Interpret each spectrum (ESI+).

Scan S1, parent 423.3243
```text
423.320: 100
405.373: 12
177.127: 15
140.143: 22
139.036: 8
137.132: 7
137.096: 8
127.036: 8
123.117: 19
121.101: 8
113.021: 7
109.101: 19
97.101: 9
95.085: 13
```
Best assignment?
Small ions: 140.143 C9H18N+, 137.132 C10H17+, 123.117 C9H15+, 121.101 C9H13+, 109.101 C8H13+, 97.101 C7H13+, 95.085 C7H11+. Retention time: 33.6 min.

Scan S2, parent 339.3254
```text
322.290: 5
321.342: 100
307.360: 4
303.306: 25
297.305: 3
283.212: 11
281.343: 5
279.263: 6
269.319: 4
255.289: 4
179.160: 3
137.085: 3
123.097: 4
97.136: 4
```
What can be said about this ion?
Ion formula C22H43O2+; adduct and structure open. This scan alone may not settle the call. Much of the strong signal is not assigned to this ion. Retention time: 34.1 min.

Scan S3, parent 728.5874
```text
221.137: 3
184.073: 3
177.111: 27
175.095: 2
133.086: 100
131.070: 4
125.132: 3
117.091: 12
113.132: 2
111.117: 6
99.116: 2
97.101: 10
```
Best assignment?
[M+NH4]+ of C38H78O11; a weak lead is CCCCCCCCCCCCCCCCCCOCCOCCOCCOCCOCCOCCOCCOCCOCCOCCO or something close to it. Retention time: 34.4 min.
Assigned peaks: 97.101 C7H13+; 111.117 C8H15+; 117.091 C6H13O2+; 131.070 C6H11O3+
Chance of each structure for C38H78O11 [M+NH4]+: 0.37 CCCCCCCCCCCCCCCCCCOCCOCCOCCOCCOCCOCCOCCOCCOCCOCCO; 0.63 not listed

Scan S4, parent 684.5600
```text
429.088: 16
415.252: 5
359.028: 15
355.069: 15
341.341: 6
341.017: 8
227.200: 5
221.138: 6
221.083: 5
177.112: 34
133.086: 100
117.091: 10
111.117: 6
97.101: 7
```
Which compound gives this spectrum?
Likely siloxane background ion. Retention time: 35.2 min.

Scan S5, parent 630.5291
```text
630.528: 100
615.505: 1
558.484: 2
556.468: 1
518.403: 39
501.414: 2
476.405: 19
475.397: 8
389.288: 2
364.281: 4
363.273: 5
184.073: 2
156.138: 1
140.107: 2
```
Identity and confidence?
Formula candidates: C36H72NO7+ 0.58. Assuming C36H72NO7+: fragment formulas: 518.403 C28H56NO7+, 501.414 C29H57O6+, 475.397 C27H55O6+, 389.288 C21H41O6+, 363.273 C19H39O6+. Retention time: 35.3 min.

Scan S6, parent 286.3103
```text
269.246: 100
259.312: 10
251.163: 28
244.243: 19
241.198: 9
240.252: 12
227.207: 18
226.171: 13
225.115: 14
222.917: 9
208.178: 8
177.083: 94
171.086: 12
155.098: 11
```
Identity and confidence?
Ion formula probably C18H40NO+. This scan alone may not settle the call. Retention time: 36.3 min.

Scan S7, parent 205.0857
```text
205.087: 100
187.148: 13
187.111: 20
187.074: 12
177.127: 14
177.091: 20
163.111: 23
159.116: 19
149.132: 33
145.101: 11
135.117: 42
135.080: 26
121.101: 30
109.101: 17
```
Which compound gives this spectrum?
Ion formula C12H13O3+; adduct and structure open. Retention time: 36.3 min.

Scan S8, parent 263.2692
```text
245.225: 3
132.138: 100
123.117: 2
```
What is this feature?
Ion formula probably C14H35N2O2+. Retention time: 36.4 min.
Assigned peaks: 132.138 C7H18NO+

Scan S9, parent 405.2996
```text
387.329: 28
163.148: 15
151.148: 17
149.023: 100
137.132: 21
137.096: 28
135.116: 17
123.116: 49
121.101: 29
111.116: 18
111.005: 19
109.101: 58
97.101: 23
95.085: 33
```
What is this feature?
Ion C25H41O4+, likely [M+H]+ of C25H40O4; structure open. Retention time: 36.6 min.
Assigned peaks: 95.085 C7H11+; 97.101 C7H13+; 109.101 C8H13+; 111.116 C8H15+; 121.101 C9H13+; 123.116 C9H15+; 135.116 C10H15+; 137.096 C9H13O+; 137.132 C10H17+; 149.023 C8H5O3+; 151.148 C11H19+; 163.148 C12H19+

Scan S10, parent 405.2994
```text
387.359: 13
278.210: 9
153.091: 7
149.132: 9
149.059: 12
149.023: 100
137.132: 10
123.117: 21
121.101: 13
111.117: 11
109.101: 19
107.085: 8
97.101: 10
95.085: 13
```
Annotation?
Formula candidates: C25H41O4+ 0.53. Assuming C25H41O4+: main product ions: 153.091 C9H13O2+, 149.132 C11H17+, 149.059 C9H9O2+, 149.023 C8H5O3+, 137.132 C10H17+, 123.117 C9H15+, 121.101 C9H13+, 111.117 C8H15+, 109.101 C8H13+, 107.085 C8H11+, 97.101 C7H13+, 95.085 C7H11+. Retention time: 37.7 min.

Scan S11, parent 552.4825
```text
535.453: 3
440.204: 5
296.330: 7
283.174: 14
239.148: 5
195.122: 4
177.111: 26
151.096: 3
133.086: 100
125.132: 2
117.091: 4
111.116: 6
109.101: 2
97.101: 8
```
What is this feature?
[M+NH4]+ of C30H62O7; a weak lead is CCCCCCCCCCCCCCCCCCOCCOCCOCCOCCOCCOCCO or something close to it. Retention time: 37.9 min.
Assigned peaks: 97.101 C7H13+; 111.116 C8H15+; 195.122 C8H19O5+; 239.148 C10H23O6+; 283.174 C12H27O7+; 296.330 C20H42N+
Chance of each structure for C30H62O7 [M+NH4]+: 0.34 CCCCCCCCCCCCCCCCCCOCCOCCOCCOCCOCCOCCO; 0.66 not listed

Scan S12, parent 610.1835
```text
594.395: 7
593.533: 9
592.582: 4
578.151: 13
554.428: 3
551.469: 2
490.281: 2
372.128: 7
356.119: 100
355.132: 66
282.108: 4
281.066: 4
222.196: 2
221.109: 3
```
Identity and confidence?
Likely siloxane background ion. This scan alone may not settle the call. Retention time: 38.5 min.

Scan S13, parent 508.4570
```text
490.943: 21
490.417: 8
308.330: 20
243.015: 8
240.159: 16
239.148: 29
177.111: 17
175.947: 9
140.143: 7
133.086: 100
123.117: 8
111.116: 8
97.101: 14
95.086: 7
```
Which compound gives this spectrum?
Small ions: 140.143 C9H18N+, 123.117 C9H15+, 111.116 C8H15+, 97.101 C7H13+, 95.086 C7H11+. Formula candidates: C32H59N3Na+ 0.10. Retention time: 39.0 min.

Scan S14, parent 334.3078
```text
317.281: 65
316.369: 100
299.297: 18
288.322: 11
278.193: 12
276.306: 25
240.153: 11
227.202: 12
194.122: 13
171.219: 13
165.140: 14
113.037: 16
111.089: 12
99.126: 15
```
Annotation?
Mass differences fit NH3 to 317.281. Retention time: 40.2 min.

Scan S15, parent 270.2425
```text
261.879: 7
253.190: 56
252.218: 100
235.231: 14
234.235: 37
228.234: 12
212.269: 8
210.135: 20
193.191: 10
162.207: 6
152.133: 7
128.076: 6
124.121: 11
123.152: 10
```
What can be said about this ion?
Ion formula probably C16H32NO2+. Retention time: 41.1 min.

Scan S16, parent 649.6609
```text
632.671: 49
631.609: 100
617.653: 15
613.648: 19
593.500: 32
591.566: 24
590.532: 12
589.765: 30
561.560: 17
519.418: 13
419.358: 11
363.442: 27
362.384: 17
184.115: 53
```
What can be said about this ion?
Ion formula probably C42H85N2O2+. This scan alone may not settle the call. Much of the strong signal is not assigned to this ion. Retention time: 42.0 min.

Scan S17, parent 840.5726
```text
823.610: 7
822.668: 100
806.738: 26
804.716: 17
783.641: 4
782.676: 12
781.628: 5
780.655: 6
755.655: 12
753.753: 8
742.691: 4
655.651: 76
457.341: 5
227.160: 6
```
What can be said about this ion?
Ion formula probably C46H83NO10P+. Much of the strong signal is not assigned to this ion. Retention time: 42.2 min.

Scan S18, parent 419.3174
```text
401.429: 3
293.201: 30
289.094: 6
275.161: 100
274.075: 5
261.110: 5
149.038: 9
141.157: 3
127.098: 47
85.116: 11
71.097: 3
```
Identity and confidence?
Ion formula probably C26H43O4+. This scan alone may not settle the call. Retention time: 42.6 min.
Assigned peaks: 275.161 C17H23O3+

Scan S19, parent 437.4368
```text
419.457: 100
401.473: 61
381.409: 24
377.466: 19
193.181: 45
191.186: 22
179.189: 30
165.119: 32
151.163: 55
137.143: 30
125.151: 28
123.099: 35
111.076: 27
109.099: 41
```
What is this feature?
Ion formula C29H57O2+; adduct and structure open. This scan alone may not settle the call. Much of the strong signal is not assigned to this ion. Retention time: 42.6 min.

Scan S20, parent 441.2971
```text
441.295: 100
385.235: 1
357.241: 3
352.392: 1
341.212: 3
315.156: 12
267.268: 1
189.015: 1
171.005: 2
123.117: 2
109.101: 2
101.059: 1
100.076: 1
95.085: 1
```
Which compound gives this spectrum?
Ion formula probably C26H42NaO4+. Class: Benzene and substituted derivatives. Retention time: 44.0 min.
Assigned peaks: 95.085 C7H11+; 101.059 C5H9O2+; 109.101 C8H13+; 123.117 C9H15+; 189.015 C8H6NaO4+; 267.268 C18H35O+; 315.156 C17H24NaO4+; 385.235 C22H34NaO4+; 441.295 C26H42NaO4+ (precursor)
Chance of each structure for C26H42O4 [M+Na]+: 0.26 Diisononyl phthalate, CC(C)CCCCCCOC(=O)c1ccccc1C(=O)OCCCCCCC(C)C; 0.08 Bis(3,5,5-trimethylhexyl) phthalate, CC(CCOC(=O)c1ccccc1C(=O)OCCC(C)CC(C)(C)C)CC(C)(C)C; 0.04 Di(2,6-dimethyl-4-heptyl) phthalate, CC(C)CC(CC(C)C)OC(=O)c1ccccc1C(=O)OC(CC(C)C)CC(C)C; 0.62 not listed

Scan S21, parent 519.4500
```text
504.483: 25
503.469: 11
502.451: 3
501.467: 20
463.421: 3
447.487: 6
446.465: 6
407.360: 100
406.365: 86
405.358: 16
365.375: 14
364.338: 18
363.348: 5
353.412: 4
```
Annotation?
Formula candidates: C32H59N2O3+ 0.33. Retention time: 44.3 min.

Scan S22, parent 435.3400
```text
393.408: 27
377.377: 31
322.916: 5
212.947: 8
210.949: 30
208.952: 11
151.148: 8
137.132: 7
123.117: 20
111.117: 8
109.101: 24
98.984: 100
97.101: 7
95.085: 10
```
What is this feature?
Small ions: 151.148 C11H19+, 137.132 C10H17+, 123.117 C9H15+, 111.117 C8H15+, 109.101 C8H13+, 97.101 C7H13+, 95.085 C7H11+. Retention time: 44.6 min.

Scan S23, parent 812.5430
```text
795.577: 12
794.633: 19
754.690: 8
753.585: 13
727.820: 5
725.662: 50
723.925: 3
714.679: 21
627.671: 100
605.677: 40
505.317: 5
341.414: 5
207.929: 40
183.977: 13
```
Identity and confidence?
Ion formula probably C44H79NO10P+. Much of the strong signal is not assigned to this ion. Retention time: 44.9 min.

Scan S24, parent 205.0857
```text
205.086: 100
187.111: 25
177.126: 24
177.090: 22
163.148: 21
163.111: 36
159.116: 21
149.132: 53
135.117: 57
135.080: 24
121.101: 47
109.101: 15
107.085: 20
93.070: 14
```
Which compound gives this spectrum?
Ion formula probably C12H13O3+. This scan alone may not settle the call. Retention time: 45.1 min.

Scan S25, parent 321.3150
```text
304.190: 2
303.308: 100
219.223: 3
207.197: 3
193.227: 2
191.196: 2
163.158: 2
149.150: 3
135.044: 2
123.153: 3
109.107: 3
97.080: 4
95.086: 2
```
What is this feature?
Ion formula C22H41O+; adduct and structure open. This scan alone may not settle the call. Retention time: 45.2 min.

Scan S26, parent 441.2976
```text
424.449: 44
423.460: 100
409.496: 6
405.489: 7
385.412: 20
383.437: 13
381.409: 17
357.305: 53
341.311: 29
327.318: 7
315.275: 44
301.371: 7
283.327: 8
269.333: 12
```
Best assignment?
Ion formula probably C26H42NaO4+. This ion alone may not settle the call. Retention time: 45.2 min.

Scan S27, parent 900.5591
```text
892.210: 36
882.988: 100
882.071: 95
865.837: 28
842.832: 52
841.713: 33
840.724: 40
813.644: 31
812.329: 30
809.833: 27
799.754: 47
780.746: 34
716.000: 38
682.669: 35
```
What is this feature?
Ion formula probably C47H83NO13P+. This ion alone may not settle the call. Retention time: 45.5 min.

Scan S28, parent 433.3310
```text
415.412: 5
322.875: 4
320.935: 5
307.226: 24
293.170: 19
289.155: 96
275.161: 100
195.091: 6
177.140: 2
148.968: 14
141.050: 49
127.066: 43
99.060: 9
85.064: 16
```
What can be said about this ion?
Ion formula probably C27H45O4+. Much of the strong signal is not assigned to this ion. Retention time: 46.3 min.

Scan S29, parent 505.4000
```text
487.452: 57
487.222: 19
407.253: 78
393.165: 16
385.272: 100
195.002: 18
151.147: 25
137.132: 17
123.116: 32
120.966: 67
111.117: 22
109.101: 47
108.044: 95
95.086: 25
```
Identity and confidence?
Small ions: 123.116 C9H15+, 111.117 C8H15+, 109.101 C8H13+, 95.086 C7H11+. Retention time: 46.3 min.

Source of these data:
Organism: Homo sapiens
MS platform: LTQ Orbitrap Velos
Method: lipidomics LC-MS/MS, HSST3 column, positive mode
Time: 48 h
Material: primary lung fibroblasts
Treatment: icMERS-CoV infection
Study: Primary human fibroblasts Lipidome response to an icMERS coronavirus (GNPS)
